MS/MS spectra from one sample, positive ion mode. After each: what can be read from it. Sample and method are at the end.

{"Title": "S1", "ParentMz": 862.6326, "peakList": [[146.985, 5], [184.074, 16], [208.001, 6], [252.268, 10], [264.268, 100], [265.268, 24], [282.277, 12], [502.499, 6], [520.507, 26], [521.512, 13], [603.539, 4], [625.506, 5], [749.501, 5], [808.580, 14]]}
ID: Likely the lipid PC 42:6 (C50H88NO8P, [M+H]+). This scan alone may not settle the call. (p = 0.71). It comes off at 8.3 min.

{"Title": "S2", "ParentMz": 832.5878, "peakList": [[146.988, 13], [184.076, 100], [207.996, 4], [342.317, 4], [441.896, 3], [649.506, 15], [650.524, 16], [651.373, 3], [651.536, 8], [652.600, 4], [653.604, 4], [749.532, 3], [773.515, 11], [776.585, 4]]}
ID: Losses from the precursor: C3H9N to 773.515. Likely the lipid PC 40:7 (C48H82NO8P, [M+H]+). This scan alone may not settle the call. (p = 0.79). It comes off at 8.9 min.

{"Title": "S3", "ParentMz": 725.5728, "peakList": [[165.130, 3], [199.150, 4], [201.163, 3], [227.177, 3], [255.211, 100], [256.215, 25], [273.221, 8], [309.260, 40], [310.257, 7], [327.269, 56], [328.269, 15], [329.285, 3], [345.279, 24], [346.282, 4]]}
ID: Tentative composition C46H77O6+. (p = 0.88). It comes off at 5.6 min.

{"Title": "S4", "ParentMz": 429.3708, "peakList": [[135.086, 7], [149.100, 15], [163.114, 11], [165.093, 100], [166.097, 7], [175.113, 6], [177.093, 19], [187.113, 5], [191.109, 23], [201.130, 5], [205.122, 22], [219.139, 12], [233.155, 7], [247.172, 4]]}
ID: Composition C29H49O2+; not identified further. This scan alone may not settle the call. Much of the strong signal is not assigned to this ion. It comes off at 8.8 min.

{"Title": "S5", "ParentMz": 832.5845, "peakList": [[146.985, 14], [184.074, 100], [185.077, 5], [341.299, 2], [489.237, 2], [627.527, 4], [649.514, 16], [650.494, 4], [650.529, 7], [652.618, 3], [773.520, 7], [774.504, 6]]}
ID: Tentative composition C46H84NNaO8P+. (p = 0.61). It comes off at 7.5 min.

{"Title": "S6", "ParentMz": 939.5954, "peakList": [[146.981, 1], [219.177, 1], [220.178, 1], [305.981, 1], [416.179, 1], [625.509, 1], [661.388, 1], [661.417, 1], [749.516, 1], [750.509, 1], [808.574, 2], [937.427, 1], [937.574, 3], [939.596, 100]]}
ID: Tentative composition C51H88O13P+. This scan alone may not settle the call. It comes off at 8.6 min.

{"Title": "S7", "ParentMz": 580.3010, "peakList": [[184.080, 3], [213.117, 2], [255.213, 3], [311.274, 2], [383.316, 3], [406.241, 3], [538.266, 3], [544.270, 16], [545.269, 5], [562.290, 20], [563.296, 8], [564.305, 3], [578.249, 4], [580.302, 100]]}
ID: Losses from the precursor: H2O to 562.290. Tentative composition C29H51KNO6S+. Another ion of the same compound would help confirm this. (p = 0.59). It comes off at 5.5 min.

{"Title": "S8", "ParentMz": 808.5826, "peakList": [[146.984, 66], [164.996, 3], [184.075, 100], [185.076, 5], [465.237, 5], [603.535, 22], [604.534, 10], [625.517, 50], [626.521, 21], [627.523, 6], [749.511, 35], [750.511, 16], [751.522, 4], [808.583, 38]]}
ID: Losses from the precursor: C3H9N to 749.511. Tentative composition C44H84NNaO8P+. This scan alone may not settle the call. (p = 0.81). It comes off at 8.1 min.

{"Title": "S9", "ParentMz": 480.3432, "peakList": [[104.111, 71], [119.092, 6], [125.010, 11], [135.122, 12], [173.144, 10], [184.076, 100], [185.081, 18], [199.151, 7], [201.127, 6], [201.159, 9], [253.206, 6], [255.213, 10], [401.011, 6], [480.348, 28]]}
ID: Tentative composition C24H51NO6P+. It comes off at 5.8 min.

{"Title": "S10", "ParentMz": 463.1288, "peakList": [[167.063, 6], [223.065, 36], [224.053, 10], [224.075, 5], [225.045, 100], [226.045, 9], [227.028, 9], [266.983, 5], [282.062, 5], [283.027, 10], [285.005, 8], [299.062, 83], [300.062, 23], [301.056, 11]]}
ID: Reads as siloxane background ion. (p = 0.95). It comes off at 7.1 min.

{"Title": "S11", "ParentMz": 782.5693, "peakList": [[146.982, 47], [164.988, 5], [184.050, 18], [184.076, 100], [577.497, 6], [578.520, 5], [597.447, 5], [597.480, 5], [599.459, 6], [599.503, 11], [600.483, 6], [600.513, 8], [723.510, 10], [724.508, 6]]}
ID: Tentatively the lipid PC 36:4 (C44H80NO8P, [M+H]+). (p = 0.58). It comes off at 6.2 min.

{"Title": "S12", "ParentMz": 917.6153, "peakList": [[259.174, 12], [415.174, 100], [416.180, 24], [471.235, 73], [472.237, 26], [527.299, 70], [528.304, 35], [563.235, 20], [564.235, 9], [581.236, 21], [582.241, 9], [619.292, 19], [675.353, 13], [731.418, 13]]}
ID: Tentatively CC(C)(C)c1cc(CCC(=O)OCC(CO)(COC(=O)CCc2cc(C(C)(C)C)c(O)c(C(C)(C)C)c2)COC(=O)CCc2cc(C(C)(C)C)c(O)c(C(C)(C)C)c2)cc(C(C)(C)C)c1O (C56H84O10, [M+H]+). This scan alone may not settle the call. (p = 0.68). It comes off at 8.6 min.
Ranked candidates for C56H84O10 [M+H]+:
  CC(C)(C)c1cc(CCC(=O)OCC(CO)(COC(=O)CCc2cc(C(C)(C)C)c(O)c(C(C)(C)C)c2)COC(=O)CCc2cc(C(C)(C)C)c(O)c(C(C)(C)C)c2)cc(C(C)(C)C)c1O (0.68)
  other (0.32)

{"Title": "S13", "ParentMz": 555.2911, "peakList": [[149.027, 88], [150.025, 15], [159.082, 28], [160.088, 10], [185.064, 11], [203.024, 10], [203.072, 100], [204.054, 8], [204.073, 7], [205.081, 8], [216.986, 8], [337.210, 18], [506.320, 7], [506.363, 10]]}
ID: Tentative composition C27H48NaO8S+. This scan alone may not settle the call. (p = 0.71). It comes off at 7.7 min.

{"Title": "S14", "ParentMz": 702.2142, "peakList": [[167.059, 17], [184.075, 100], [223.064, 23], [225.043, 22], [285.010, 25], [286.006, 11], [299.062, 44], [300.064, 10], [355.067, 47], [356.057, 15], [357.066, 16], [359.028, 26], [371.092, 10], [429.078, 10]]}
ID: Reads as siloxane background ion. (p = 0.95). It comes off at 8.5 min.

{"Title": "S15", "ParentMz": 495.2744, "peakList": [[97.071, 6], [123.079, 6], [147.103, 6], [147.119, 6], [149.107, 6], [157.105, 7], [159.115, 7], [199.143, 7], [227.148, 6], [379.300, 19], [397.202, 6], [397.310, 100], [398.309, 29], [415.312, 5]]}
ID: Composition C27H43O6S+; not identified further. This scan alone may not settle the call. (p = 0.91). It comes off at 5.4 min.

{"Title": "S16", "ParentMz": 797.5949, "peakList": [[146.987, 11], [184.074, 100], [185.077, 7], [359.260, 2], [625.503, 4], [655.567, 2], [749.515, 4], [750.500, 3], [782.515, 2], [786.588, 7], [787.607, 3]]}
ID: Tentative composition C45H83NO8P+. It comes off at 8.4 min.

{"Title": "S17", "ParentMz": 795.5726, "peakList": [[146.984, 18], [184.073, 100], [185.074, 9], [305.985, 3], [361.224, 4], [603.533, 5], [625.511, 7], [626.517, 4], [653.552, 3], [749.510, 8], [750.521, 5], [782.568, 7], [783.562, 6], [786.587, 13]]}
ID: Tentative composition C45H81NO8P+. It comes off at 8.7 min.

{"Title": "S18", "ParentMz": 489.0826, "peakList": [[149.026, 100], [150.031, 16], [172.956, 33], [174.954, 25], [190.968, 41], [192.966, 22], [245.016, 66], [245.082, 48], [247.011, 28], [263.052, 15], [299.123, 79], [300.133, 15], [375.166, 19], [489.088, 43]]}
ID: Ion C23H24Cl2NaO6+, likely [M+Na]+ of C23H24Cl2O6; structure open. (p = 0.96). It comes off at 7.1 min.

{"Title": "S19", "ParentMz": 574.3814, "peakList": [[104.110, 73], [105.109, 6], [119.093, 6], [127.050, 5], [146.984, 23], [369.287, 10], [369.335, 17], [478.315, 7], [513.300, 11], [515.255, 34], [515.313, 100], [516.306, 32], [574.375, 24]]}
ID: Ion C28H58NNaO7P+, likely [M+Na]+ of C28H58NO7P; structure open. (p = 0.93). It comes off at 6.6 min.

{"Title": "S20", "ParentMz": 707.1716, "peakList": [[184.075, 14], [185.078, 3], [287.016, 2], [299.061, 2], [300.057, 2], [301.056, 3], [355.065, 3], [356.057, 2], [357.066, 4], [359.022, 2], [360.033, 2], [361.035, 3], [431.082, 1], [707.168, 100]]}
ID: Reads as siloxane background ion. This scan alone may not settle the call. (p = 0.93). It comes off at 8.5 min.

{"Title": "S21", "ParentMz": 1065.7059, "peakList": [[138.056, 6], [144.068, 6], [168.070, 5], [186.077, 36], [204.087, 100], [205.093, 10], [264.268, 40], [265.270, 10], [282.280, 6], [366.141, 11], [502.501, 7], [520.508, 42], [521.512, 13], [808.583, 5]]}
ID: [M+H]+ of C54H100N2O18; a weak lead is CCCCCCCCCCCCCC=CC(O)C(COC1OC(CO)C(OC2OC(CO)C(O)C(OC3OC(CO)C(O)C(O)C3NC(C)=O)C2O)C(O)C1O)NC(=O)CCCCCCCCCCCCCCC or something close to it. Likely class: Sphingolipids. (p = 0.52). It comes off at 8.1 min.
Ranked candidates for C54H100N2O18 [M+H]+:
  CCCCCCCCCCCCCC=CC(O)C(COC1OC(CO)C(OC2OC(CO)C(O)C(OC3OC(CO)C(O)C(O)C3NC(C)=O)C2O)C(O)C1O)NC(=O)CCCCCCCCCCCCCCC (0.18)
  GA2 d18:1/16:0, CCCCCCCCCCCCCC=CC(O)C(COC1OC(CO)C(OC2OC(CO)C(OC3OC(CO)C(O)C(O)C3NC(C)=O)C(O)C2O)C(O)C1O)NC(=O)CCCCCCCCCCCCCCC (0.17)
  other (0.65)

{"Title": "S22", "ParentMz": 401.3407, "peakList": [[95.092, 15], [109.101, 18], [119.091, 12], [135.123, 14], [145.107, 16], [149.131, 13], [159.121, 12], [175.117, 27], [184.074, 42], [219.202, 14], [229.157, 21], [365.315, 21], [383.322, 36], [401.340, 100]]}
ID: Fragments with one fitting formula: 109.101 C8H13+. No confident formula. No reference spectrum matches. It comes off at 8.0 min.

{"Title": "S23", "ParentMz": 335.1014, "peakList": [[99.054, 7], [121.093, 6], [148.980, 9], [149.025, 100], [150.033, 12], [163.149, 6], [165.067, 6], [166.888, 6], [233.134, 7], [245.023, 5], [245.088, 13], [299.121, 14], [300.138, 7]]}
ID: Ion C16H21ClNaO4+, likely [M+Na]+ of C16H21ClO4; structure open. This scan alone may not settle the call. (p = 0.86). It comes off at 6.3 min.
Ranked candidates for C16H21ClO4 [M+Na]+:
  1-O-butyl 2-O-(1-chlorobutyl) benzene-1,2-dicarboxylate, CCCCOC(=O)c1ccccc1C(=O)OC(Cl)CCC (0.06)
  1-O-butyl 2-O-(4-chlorobutyl) benzene-1,2-dicarboxylate, CCCCOC(=O)c1ccccc1C(=O)OCCCCCl (0.05)
  other (0.89)

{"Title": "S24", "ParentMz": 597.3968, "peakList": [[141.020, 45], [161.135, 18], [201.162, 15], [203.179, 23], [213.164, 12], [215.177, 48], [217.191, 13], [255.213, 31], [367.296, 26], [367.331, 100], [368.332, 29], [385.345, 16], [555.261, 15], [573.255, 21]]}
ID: Composition C33H57O9+; not identified further. This scan alone may not settle the call. Much of the strong signal is not assigned to this ion. It comes off at 5.6 min.

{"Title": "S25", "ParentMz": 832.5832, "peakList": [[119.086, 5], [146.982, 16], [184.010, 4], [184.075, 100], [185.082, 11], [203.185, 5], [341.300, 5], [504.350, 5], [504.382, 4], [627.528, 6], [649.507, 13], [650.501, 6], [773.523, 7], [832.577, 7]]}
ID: Ion C48H83NO8P+, likely [M+H]+ of C48H82NO8P; structure open. Likely class: Glycerophospholipids. (p = 0.84). It comes off at 6.7 min.

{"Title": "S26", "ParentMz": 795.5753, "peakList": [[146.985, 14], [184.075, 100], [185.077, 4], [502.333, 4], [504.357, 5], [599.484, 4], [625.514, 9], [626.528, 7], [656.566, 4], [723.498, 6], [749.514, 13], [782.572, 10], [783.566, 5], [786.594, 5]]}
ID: Tentative composition C45H81NO8P+. It comes off at 7.7 min.

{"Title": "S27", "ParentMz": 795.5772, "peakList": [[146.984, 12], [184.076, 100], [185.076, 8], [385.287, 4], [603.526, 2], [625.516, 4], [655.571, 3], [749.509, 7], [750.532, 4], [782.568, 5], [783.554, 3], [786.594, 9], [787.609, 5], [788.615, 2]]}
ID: Tentative composition C45H81NO8P+. It comes off at 8.3 min.

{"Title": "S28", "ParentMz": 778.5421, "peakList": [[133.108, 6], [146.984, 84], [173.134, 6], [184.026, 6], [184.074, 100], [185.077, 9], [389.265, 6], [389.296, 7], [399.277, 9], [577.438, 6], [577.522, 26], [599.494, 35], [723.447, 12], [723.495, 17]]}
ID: Likely the lipid PC 36:6 (C44H76NO8P, [M+H]+). This scan alone may not settle the call. (p = 0.83). It comes off at 8.7 min.

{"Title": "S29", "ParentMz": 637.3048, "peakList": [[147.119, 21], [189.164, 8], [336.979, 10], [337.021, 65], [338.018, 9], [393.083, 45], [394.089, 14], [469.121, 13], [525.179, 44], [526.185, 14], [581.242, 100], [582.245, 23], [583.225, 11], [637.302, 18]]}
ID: Losses from the precursor: C4H8 to 581.242. Tentative composition C33H51O8P2+. (p = 0.58). It comes off at 7.5 min.
Ranked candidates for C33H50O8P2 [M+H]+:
  CC(C)(C)c1ccc(OP2(=O)OCC3(CO2)COP(=O)(Oc2ccc(C(C)(C)C)cc2C(C)(C)C)OC3)c(C(C)(C)C)c1 (0.47)
  other (0.53)

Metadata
Source given for the study: animalia
Instrument: maXis
Preparation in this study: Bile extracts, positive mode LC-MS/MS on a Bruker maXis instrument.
Material: bile
Method: positive mode LC-MS/MS, maXis
Project: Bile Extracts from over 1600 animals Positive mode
Tags: Bile Acids, Animals, Bile Salts
Repository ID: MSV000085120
